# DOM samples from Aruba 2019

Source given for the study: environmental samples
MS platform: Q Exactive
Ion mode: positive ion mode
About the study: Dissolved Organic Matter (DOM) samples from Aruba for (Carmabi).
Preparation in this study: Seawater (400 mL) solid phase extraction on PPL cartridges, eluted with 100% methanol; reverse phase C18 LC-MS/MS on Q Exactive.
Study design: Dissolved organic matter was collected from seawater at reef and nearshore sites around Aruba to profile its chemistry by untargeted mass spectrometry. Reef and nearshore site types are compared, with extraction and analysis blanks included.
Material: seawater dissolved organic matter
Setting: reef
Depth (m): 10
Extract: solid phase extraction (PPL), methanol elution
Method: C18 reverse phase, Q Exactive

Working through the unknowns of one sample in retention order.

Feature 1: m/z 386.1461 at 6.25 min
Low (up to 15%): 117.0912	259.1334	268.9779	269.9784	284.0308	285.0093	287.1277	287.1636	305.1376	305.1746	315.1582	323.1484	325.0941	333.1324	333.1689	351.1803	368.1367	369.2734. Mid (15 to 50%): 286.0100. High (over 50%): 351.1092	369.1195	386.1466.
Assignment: Losses from the precursor: NH3 to 369.1195, H2O + NH3 to 351.1092. Low-mass fragments fit 117.0912 C6H13O2+. No formula scored well. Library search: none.

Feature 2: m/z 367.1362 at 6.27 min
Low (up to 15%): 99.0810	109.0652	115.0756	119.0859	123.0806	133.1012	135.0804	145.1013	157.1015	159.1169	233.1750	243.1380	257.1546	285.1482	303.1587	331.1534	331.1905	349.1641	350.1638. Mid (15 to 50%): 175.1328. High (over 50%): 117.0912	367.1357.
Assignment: Tentative composition C16H24NaO8+. This ion alone may not settle the call.
Fragment ions: m/z 99.0810 C6H11O+; m/z 115.0756 C6H11O2+; m/z 117.0912 C6H13O2+; m/z 123.0806 C8H11O+; m/z 159.1169 C12H15+; m/z 175.1328 C9H19O3+; m/z 367.1357 C16H24NaO8+ (precursor)

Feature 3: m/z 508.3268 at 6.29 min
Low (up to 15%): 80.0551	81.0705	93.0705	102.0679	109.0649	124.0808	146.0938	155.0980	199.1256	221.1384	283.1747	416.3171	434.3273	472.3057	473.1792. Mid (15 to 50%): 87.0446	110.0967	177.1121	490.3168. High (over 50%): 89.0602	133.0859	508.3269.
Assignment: Composition C28H46NO7+; not identified further. This scan alone may not settle the call.
Fragment ions: m/z 87.0446 C4H7O2+; m/z 93.0705 C7H9+; m/z 110.0967 C7H12N+; m/z 283.1747 C12H27O7+; m/z 416.3171 C26H42NO3+ (loss of C2H4O4); m/z 434.3273 C26H44NO4+ (loss of C2H2O3); m/z 472.3057 C28H42NO5+ (loss of 2 H2O); m/z 490.3168 C28H44NO6+ (loss of H2O); m/z 508.3269 C28H46NO7+ (precursor)

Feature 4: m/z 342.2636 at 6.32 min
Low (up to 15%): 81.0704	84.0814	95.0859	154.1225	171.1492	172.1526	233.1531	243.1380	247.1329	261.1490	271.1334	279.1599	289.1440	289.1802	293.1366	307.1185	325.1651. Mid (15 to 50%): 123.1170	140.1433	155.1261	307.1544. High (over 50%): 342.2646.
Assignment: Tentative composition C19H36NO4+.

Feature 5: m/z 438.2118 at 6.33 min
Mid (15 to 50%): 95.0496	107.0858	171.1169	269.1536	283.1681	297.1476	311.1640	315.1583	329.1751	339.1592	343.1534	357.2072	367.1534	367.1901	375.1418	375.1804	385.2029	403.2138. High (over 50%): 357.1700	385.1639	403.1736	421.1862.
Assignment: Likely formula C22H28O8 ([M+NH4]+, ion C22H32NO8+).
Fragment ions: m/z 95.0496 C6H7O+; m/z 107.0858 C8H11+; m/z 171.1169 C13H15+; m/z 269.1536 C18H21O2+; m/z 311.1640 C20H23O3+; m/z 329.1751 C20H25O4+; m/z 339.1592 C21H23O4+ (loss of CH9NO4); m/z 357.1700 C21H25O5+ (loss of CH7NO3); m/z 375.1804 C21H27O6+ (loss of CH5NO2); m/z 421.1862 C22H29O8+ (loss of NH3)

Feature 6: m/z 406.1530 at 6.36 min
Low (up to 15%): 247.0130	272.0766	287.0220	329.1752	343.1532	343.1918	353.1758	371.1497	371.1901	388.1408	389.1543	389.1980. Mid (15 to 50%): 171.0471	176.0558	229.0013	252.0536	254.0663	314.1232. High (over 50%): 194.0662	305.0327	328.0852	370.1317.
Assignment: Losses from the precursor: 2 H2O to 370.1317. Formula candidates: C17H28NO8S+ (score 0.34, explains 68%). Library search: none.

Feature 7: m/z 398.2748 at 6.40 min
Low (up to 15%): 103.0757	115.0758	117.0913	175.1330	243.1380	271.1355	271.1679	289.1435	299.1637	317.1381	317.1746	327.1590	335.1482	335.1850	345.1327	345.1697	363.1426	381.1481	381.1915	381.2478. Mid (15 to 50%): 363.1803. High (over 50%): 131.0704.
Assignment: Likely formula C18H36O8 ([M+NH4]+, ion C18H40NO8+). This scan alone may not settle the call.
Chance of each structure for C18H36O8 [M+NH4]+: CC(O)COC(C)COC(C)COC(C)COC(C)COC(C)C(=O)O (in silico): 0.11; CC(O)COC(C)COC(C)COC(C)C(=O)OC(C)COC(C)CO: 0.03; other: 0.86
Fragment ions: m/z 103.0757 C5H11O2+; m/z 115.0758 C6H11O2+; m/z 117.0913 C6H13O2+; m/z 131.0704 C6H11O3+; m/z 175.1330 C9H19O3+

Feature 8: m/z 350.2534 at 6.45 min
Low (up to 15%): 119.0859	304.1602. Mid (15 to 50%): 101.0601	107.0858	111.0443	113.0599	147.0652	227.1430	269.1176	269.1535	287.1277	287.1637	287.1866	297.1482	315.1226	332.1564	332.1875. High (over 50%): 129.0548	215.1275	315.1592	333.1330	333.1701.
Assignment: Composition C17H36NO6+; not identified further. This scan alone may not settle the call. Some main peaks are unassigned, so the spectrum may be mixed.

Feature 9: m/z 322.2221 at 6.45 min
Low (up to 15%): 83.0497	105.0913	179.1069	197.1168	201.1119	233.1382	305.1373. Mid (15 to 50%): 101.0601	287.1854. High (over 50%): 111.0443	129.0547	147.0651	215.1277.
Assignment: Likely formula C15H28O6 ([M+NH4]+, ion C15H32NO6+). Likely class: Fatty Acyls.
Fragment ions: m/z 83.0497 C5H7O+; m/z 101.0601 C5H9O2+; m/z 111.0443 C6H7O2+; m/z 129.0547 C6H9O3+; m/z 147.0651 C6H11O4+; m/z 233.1382 C11H21O5+ (loss of C4H11NO); m/z 287.1854 C15H27O5+ (loss of H2O + NH3)

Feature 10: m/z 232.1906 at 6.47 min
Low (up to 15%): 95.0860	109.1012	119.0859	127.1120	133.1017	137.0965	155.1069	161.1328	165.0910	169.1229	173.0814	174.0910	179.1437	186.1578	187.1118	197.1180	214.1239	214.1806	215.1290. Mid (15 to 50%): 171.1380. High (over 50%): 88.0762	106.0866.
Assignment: [M+H]+ of C12H25NO3; best candidate, uncertain: N,N-bis(2-hydroxyethyl)octanamide, CCCCCCCC(=O)N(CCO)CCO. Likely class: Fatty Acyls.
Chance of each structure for C12H25NO3 [M+H]+: N,N-bis(2-hydroxyethyl)octanamide, CCCCCCCC(=O)N(CCO)CCO: 0.59; other: 0.41
Fragment ions: m/z 88.0762 C4H10NO+; m/z 106.0866 C4H12NO2+; m/z 109.1012 C8H13+; m/z 137.0965 C9H13O+ (loss of C3H13NO2); m/z 171.1380 C10H19O2+ (loss of C2H7NO); m/z 214.1806 C12H24NO2+ (loss of H2O)

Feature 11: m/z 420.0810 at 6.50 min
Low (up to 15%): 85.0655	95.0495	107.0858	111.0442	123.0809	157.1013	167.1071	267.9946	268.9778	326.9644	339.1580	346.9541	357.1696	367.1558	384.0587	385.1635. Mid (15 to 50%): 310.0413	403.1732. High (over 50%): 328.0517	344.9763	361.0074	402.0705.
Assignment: Losses from the precursor: H2O to 402.0705, C3H9N to 361.0074. Low-mass fragments fit 167.1071 C10H15O2+, 157.1013 C12H13+, 107.0858 C8H11+, 95.0495 C6H7O+. No formula scored well. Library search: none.

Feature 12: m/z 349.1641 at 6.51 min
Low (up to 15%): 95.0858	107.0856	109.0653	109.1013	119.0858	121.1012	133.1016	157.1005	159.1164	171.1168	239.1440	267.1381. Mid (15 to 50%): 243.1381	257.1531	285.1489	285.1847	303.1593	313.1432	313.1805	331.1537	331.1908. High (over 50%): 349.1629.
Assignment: Losses from the precursor: H2O to 331.1537, 2 H2O to 313.1432, CH2O2 to 303.1593, CH2O2 + H2O to 285.1489. Low-mass fragments fit 171.1168 C13H15+, 133.1016 C10H13+, 121.1012 C9H13+, 119.0858 C9H11+, 109.1013 C8H13+, 109.0653 C7H9O+, 107.0856 C8H11+, 95.0858 C7H11+. No formula scored well. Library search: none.

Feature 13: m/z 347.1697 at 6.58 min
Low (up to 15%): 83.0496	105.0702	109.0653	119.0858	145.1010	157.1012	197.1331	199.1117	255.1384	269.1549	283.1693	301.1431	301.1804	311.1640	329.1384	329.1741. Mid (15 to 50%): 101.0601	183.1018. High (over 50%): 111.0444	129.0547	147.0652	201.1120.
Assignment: Likely formula C16H26O8 ([M+H]+, ion C16H27O8+).
Chance of each structure for C16H26O8 [M+H]+: 6-[4-(5-carboxypentanoyloxy)butoxy]-6-oxohexanoic acid, O=C(O)CCCCC(=O)OCCCCOC(=O)CCCCC(=O)O: 0.46; 6-[3-(5-carboxypentanoyloxy)butoxy]-6-oxohexanoic acid, CC(CCOC(=O)CCCCC(=O)O)OC(=O)CCCCC(=O)O: 0.15; CC(COC(=O)CCCCC(=O)O)COC(=O)CCCCC(=O)O: 0.05; other: 0.34
Fragment ions: m/z 83.0496 C5H7O+; m/z 101.0601 C5H9O2+; m/z 105.0702 C8H9+; m/z 109.0653 C7H9O+; m/z 111.0444 C6H7O2+; m/z 119.0858 C9H11+; m/z 129.0547 C6H9O3+; m/z 145.1010 C11H13+; m/z 147.0652 C6H11O4+; m/z 157.1012 C12H13+; m/z 183.1018 C10H15O3+; m/z 197.1331 C15H17+; m/z 199.1117 C14H15O+; m/z 201.1120 C10H17O4+

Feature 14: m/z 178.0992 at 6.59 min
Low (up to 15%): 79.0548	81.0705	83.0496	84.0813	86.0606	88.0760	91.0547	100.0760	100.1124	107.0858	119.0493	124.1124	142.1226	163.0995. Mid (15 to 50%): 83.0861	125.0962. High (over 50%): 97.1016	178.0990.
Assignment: [M+H]+ of C8H16ClNO; best candidate, uncertain: 8-chlorooctanamide, NC(=O)CCCCCCCCl. Likely class: Fatty Acyls.
Chance of each structure for C8H16ClNO [M+H]+: 8-chlorooctanamide, NC(=O)CCCCCCCCl: 0.64; other: 0.36
Fragment ions: m/z 79.0548 C6H7+ (loss of C2H10ClNO); m/z 81.0705 C6H9+ (loss of C2H8ClNO); m/z 83.0861 C6H11+ (loss of C2H6ClNO); m/z 86.0606 C4H8NO+ (loss of C4H9Cl); m/z 97.1016 C7H13+ (loss of CH4ClNO); m/z 100.0760 C5H10NO+ (loss of C3H7Cl); m/z 100.1124 C6H14N+ (loss of C2H3ClO); m/z 142.1226 C8H16NO+ (loss of HCl); m/z 178.0990 C8H17ClNO+ (precursor)

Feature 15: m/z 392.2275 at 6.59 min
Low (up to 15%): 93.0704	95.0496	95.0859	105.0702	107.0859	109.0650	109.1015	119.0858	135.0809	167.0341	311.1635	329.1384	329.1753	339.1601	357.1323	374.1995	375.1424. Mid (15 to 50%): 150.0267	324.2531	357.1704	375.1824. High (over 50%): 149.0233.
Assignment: Tentative composition C18H34NO8+. This scan alone may not settle the call.

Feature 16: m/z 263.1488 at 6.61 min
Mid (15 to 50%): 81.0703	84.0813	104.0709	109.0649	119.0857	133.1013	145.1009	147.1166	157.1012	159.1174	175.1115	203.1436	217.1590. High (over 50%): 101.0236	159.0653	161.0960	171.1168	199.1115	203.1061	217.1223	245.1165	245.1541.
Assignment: Low-mass fragments fit 159.1174 C12H15+, 159.0653 C7H11O4+, 104.0709 C4H10NO2+, 101.0236 C4H5O3+, 84.0813 C5H10N+, 81.0703 C6H9+. Commonly read as 84.0813 (lysine or pipecolate immonium), though other structures fit. No formula scored well. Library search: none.

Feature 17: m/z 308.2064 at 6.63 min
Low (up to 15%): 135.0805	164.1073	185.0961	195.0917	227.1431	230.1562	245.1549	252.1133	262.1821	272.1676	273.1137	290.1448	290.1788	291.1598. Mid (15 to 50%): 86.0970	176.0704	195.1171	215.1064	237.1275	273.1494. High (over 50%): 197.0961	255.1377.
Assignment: Tentative composition C14H30NO6+. The call may need more than this one scan. Some main peaks are unassigned, so the spectrum may be mixed.

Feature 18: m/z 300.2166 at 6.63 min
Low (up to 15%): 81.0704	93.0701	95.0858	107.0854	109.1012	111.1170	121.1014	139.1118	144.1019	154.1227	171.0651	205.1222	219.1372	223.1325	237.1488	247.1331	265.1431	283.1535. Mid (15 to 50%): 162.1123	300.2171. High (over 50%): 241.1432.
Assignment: Composition C16H30NO4+; not identified further. Likely class: Fatty Acyls.
Fragment ions: m/z 81.0704 C6H9+; m/z 111.1170 C8H15+; m/z 121.1014 C9H13+; m/z 139.1118 C9H15O+; m/z 144.1019 C7H14NO2+; m/z 162.1123 C7H16NO3+; m/z 171.0651 C8H11O4+; m/z 241.1432 C13H21O4+ (loss of C3H9N); m/z 300.2171 C16H30NO4+ (precursor)

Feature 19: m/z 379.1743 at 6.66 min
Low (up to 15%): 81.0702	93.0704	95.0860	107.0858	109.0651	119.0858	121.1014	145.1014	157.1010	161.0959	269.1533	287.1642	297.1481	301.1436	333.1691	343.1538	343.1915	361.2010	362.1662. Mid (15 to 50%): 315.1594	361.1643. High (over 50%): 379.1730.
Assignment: Losses from the precursor: H2O to 361.1643, 2 H2O to 343.1538, CH2O2 to 333.1691, CH2O2 + H2O to 315.1594. Low-mass fragments fit 157.1010 C12H13+, 145.1014 C11H13+, 121.1014 C9H13+, 119.0858 C9H11+, 109.0651 C7H9O+, 107.0858 C8H11+, 95.0860 C7H11+, 93.0704 C7H9+, 81.0702 C6H9+. No formula scored well. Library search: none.

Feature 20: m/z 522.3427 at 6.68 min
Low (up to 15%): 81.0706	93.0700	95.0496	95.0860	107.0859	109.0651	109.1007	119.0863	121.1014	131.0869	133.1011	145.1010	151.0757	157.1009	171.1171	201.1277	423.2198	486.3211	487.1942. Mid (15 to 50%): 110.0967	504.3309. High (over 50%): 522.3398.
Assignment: Low-mass fragments fit 171.1171 C13H15+, 151.0757 C9H11O2+, 145.1010 C11H13+, 133.1011 C10H13+, 121.1014 C9H13+, 110.0967 C7H12N+, 109.0651 C7H9O+, 107.0859 C8H11+, 95.0860 C7H11+, 95.0496 C6H7O+, 93.0700 C7H9+. No formula scored well. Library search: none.

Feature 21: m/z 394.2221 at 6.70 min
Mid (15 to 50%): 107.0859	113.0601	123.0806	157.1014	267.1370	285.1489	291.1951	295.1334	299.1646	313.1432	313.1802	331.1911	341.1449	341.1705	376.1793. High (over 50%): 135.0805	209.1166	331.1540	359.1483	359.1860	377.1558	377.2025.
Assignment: Composition C21H32NO6+; not identified further.
Fragment ions: m/z 107.0859 C8H11+; m/z 113.0601 C6H9O2+; m/z 123.0806 C8H11O+; m/z 135.0805 C9H11O+; m/z 157.1014 C12H13+; m/z 209.1166 C12H17O3+; m/z 285.1489 C18H21O3+; m/z 291.1951 C18H27O3+; m/z 295.1334 C19H19O3+ (loss of C2H13NO3); m/z 299.1646 C19H23O3+ (loss of C2H9NO3); m/z 313.1432 C19H21O4+ (loss of C2H11NO2); m/z 313.1802 C20H25O3+ (loss of CH7NO3); m/z 331.1540 C19H23O5+ (loss of C2H9NO); m/z 331.1911 C20H27O4+ (loss of CH5NO2); m/z 359.1860 C21H27O5+ (loss of H2O + NH3)

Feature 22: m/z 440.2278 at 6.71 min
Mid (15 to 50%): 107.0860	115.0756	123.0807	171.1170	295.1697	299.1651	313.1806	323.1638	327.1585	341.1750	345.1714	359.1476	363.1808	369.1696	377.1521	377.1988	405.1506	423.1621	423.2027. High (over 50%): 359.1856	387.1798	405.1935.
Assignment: Likely formula C22H30O8 ([M+NH4]+, ion C22H34NO8+).
Fragment ions: m/z 107.0860 C8H11+; m/z 115.0756 C6H11O2+; m/z 123.0807 C8H11O+; m/z 171.1170 C13H15+; m/z 295.1697 C20H23O2+; m/z 299.1651 C19H23O3+; m/z 313.1806 C20H25O3+; m/z 323.1638 C21H23O3+; m/z 341.1750 C21H25O4+ (loss of CH9NO4); m/z 359.1856 C21H27O5+ (loss of CH7NO3); m/z 363.1808 C20H27O6+ (loss of C2H7NO2); m/z 369.1696 C22H25O5+ (loss of H9NO3); m/z 387.1798 C22H27O6+ (loss of 2 H2O + NH3); m/z 423.2027 C22H31O8+ (loss of NH3)
